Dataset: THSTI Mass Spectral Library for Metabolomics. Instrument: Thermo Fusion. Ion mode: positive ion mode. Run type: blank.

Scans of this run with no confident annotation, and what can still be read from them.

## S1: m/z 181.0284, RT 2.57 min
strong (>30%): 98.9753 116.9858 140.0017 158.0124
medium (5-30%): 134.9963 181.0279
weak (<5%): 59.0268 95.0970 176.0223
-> Likely calcium adduct ion: CaC6H9N2O2+.

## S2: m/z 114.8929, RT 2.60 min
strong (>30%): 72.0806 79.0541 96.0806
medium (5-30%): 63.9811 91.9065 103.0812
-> No annotation.

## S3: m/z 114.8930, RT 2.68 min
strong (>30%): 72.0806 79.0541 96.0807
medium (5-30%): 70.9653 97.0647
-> Unassigned.

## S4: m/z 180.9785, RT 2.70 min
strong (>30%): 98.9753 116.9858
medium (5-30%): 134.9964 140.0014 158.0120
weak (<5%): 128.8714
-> Reads as inorganic or metal-containing ion.

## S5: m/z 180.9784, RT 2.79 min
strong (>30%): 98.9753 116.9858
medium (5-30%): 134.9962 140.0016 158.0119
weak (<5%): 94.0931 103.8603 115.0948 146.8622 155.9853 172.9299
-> Reads as inorganic or metal-containing ion.

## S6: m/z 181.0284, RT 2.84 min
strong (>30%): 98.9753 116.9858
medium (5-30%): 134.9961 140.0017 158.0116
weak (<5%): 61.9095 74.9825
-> Likely calcium adduct ion: CaC6H9N2O2+.

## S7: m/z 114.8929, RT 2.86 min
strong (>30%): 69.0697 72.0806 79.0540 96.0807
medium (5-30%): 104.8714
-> No confident match or formula.

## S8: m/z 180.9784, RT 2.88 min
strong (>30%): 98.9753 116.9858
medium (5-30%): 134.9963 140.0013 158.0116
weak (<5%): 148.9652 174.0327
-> Reads as inorganic or metal-containing ion.
